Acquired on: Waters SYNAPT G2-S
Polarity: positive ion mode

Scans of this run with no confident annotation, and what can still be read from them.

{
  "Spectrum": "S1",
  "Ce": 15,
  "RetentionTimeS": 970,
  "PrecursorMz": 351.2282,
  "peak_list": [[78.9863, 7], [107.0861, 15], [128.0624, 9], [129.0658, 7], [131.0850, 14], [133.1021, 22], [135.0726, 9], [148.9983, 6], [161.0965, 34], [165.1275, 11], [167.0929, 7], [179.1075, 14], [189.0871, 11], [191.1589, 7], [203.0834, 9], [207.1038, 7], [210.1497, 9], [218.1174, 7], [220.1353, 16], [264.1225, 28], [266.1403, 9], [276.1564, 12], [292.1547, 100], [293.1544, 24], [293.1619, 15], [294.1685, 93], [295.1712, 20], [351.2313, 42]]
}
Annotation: Losses from the precursor: C3H9N to 292.1547. Low-mass fragments fit 107.0861 C8H11+. Formula candidates: C19H31N2O4+ 0.24.

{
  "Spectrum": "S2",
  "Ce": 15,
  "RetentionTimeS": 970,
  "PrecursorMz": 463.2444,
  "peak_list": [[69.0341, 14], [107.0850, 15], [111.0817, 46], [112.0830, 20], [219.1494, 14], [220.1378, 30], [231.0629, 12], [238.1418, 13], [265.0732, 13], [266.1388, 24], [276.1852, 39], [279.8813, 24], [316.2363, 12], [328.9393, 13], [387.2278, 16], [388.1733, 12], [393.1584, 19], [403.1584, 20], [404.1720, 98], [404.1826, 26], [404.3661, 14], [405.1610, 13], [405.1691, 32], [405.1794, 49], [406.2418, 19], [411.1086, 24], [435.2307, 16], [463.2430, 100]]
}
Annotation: Losses from the precursor: C3H9N to 404.1720. Low-mass fragments fit 111.0817 C7H11O+.

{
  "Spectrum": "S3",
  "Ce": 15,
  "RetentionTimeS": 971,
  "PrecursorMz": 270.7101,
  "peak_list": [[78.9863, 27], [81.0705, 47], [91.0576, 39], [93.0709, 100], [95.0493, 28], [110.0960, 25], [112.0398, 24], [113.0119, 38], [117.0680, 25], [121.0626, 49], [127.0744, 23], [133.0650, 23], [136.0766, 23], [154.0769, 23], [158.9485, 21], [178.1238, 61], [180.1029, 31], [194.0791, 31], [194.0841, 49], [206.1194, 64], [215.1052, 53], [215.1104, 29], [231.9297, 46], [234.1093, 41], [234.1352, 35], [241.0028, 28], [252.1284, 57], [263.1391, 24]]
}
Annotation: No annotation.

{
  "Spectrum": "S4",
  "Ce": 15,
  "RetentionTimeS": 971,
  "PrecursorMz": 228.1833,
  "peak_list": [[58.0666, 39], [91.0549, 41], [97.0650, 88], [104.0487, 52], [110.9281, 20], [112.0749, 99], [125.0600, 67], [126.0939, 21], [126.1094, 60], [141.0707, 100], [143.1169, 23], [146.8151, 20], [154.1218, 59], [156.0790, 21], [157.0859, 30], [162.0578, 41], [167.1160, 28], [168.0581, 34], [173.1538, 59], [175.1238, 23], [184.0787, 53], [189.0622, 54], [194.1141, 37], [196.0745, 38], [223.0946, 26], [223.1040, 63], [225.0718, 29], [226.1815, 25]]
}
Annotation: No annotation.

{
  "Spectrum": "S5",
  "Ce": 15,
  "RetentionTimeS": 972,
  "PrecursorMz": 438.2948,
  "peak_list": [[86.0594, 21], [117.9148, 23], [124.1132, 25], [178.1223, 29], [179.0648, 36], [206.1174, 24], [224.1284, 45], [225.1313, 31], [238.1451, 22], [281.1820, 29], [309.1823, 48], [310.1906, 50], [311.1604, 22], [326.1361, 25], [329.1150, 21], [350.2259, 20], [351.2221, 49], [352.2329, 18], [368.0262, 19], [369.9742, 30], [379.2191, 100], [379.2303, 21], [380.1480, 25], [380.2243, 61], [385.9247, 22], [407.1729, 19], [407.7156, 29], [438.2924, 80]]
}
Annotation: Losses from the precursor: C3H9N to 379.2191. Low-mass fragments fit 124.1132 C8H14N+, 86.0594 C4H8NO+.

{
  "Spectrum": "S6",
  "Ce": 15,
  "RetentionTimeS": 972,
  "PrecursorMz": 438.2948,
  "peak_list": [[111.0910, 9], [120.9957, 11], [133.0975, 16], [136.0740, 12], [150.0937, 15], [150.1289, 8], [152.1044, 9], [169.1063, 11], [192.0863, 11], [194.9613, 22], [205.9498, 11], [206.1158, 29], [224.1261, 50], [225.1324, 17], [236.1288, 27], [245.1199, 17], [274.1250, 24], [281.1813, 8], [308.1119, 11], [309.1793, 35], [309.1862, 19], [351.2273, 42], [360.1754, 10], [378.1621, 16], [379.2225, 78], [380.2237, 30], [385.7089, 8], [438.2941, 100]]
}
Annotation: Losses from the precursor: C3H9N to 379.2225. Low-mass fragments fit 150.1289 C10H16N+.

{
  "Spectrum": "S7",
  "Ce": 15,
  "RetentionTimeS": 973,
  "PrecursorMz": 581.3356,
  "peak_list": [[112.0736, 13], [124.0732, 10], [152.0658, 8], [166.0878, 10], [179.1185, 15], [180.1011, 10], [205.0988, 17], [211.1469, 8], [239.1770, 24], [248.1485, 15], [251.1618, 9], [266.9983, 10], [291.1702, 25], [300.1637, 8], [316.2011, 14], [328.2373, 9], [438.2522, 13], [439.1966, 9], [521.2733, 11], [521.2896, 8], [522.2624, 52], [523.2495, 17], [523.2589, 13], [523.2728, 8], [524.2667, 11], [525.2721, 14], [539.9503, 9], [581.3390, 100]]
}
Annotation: Losses from the precursor: C4H8 to 525.2721, C3H9N to 522.2624.

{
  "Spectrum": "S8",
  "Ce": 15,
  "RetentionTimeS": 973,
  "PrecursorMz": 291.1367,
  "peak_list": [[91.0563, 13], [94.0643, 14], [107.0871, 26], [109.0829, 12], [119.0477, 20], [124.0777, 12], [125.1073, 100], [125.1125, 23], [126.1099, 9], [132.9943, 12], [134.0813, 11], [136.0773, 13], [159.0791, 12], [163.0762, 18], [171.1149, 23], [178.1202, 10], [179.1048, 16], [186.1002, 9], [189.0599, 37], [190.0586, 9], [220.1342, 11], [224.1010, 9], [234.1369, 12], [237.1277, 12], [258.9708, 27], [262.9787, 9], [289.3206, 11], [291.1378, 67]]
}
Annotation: Low-mass fragments fit 125.1073 C7H13N2+.

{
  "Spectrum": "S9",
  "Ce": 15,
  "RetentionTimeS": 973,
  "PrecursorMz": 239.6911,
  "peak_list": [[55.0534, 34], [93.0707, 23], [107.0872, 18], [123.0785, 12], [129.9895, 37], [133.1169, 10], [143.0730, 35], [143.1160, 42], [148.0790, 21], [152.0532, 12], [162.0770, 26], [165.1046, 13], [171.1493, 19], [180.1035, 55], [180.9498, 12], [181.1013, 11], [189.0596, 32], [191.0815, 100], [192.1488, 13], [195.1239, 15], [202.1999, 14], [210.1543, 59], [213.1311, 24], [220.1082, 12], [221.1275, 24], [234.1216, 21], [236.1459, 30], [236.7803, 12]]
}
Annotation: No annotation.

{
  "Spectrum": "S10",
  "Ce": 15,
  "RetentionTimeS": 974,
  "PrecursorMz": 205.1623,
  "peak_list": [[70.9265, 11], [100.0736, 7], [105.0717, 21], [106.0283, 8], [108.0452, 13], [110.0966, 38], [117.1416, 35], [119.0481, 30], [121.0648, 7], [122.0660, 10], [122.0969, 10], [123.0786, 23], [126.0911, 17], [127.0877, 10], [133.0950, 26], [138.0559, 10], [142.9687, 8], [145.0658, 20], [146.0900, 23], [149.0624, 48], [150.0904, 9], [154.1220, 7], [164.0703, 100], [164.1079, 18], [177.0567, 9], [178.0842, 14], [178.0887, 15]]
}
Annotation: Losses from the precursor: C3H9N to 146.0900. Low-mass fragments fit 146.0900 C5H12N3O2+, 133.0950 C5H13N2O2+.

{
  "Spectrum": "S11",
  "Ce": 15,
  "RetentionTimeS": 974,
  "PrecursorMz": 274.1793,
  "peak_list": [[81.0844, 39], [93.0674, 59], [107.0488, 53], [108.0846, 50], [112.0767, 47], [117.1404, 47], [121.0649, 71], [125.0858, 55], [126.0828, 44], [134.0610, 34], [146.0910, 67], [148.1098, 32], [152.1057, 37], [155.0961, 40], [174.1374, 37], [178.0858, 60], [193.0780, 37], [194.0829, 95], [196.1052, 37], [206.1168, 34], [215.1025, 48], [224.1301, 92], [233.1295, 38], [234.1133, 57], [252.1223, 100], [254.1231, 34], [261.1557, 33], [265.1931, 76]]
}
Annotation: Losses from the precursor: C5H8 to 206.1168.

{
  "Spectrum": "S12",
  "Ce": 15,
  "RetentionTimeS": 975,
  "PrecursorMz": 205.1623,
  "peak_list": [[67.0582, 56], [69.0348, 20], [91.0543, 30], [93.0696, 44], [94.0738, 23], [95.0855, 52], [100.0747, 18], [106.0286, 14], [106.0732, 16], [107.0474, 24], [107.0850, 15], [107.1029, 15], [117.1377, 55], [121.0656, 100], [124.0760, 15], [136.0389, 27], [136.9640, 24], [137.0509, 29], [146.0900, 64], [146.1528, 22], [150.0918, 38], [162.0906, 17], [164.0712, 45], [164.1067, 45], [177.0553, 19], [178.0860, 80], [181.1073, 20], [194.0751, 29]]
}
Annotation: Losses from the precursor: C3H9N to 146.0900. Low-mass fragments fit 146.0900 C5H12N3O2+, 69.0348 C4H5O+.

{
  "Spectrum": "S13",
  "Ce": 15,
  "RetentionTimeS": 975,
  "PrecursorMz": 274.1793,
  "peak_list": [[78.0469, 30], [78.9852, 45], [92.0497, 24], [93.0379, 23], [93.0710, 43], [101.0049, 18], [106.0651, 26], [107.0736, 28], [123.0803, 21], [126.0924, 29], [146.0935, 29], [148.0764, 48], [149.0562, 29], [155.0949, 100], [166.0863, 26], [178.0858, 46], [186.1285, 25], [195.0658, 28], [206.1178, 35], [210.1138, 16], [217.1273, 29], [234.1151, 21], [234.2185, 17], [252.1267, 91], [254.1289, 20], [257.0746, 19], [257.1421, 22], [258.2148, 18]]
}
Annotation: Losses from the precursor: C5H8 to 206.1178. Low-mass fragments fit 126.0924 C7H12NO+, 93.0710 C7H9+.

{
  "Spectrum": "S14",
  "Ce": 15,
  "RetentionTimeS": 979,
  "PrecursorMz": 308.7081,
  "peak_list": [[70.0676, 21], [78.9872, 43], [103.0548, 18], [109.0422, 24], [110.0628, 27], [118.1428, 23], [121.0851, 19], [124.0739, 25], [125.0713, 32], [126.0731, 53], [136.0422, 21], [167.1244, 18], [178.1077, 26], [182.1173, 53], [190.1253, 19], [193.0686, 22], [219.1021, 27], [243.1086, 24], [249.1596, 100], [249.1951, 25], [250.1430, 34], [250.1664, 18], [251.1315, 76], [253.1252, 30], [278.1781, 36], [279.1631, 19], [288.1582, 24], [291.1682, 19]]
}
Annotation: Unassigned. The spectrum may be mixed.

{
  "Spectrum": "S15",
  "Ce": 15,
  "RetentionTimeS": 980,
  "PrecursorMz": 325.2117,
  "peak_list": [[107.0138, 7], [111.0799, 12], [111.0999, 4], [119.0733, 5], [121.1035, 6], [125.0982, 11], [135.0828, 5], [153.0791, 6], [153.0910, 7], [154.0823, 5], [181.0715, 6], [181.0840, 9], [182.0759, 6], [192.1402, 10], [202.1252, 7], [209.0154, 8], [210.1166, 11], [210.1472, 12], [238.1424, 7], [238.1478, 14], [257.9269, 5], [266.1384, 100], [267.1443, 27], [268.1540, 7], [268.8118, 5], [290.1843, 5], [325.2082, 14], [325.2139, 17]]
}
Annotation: Losses from the precursor: C3H9N to 266.1384. Formula candidates: C17H29N2O4+ 0.49.

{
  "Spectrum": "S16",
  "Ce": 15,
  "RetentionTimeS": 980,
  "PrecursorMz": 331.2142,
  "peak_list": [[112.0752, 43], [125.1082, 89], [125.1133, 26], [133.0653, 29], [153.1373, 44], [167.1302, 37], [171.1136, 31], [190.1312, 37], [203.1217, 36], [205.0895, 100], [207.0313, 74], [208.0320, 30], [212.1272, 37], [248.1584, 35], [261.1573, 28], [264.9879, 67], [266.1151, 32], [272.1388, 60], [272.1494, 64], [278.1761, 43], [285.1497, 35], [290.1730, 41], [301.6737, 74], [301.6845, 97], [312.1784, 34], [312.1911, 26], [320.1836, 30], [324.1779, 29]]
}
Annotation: Losses from the precursor: C3H9N to 272.1388. Low-mass fragments fit 125.1082 C7H13N2+.

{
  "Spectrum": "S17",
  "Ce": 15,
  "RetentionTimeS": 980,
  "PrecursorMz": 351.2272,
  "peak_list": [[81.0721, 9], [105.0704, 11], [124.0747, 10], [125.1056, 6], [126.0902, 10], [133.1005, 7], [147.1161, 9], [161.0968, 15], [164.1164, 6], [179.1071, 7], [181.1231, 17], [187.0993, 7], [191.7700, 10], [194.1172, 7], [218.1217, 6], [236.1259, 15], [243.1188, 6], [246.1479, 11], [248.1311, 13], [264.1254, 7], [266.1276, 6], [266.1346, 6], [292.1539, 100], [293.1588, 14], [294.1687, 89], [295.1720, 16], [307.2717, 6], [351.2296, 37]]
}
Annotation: Losses from the precursor: C3H9N to 292.1539. Formula candidates: C19H31N2O4+ 0.41.

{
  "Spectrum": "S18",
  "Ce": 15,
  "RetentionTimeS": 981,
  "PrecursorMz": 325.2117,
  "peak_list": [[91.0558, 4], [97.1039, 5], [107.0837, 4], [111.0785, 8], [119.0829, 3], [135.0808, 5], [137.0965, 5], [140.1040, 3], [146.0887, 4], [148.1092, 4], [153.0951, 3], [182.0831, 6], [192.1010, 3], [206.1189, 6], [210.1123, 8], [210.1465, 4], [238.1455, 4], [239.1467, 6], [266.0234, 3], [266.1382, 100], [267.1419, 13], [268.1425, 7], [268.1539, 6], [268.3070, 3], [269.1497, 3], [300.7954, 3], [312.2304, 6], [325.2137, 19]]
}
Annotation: Losses from the precursor: C3H9N to 266.1382. Formula candidates: C17H29N2O4+ 0.38.

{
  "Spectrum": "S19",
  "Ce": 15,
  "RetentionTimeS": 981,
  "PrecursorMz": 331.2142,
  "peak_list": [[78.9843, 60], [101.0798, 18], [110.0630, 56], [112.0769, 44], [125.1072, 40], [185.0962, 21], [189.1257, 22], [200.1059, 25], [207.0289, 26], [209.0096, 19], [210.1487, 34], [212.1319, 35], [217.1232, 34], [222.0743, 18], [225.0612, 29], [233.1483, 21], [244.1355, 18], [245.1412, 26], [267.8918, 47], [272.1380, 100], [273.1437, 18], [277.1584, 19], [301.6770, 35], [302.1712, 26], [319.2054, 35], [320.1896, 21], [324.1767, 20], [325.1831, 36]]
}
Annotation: Losses from the precursor: C3H9N to 272.1380. Low-mass fragments fit 112.0769 C6H10NO+.
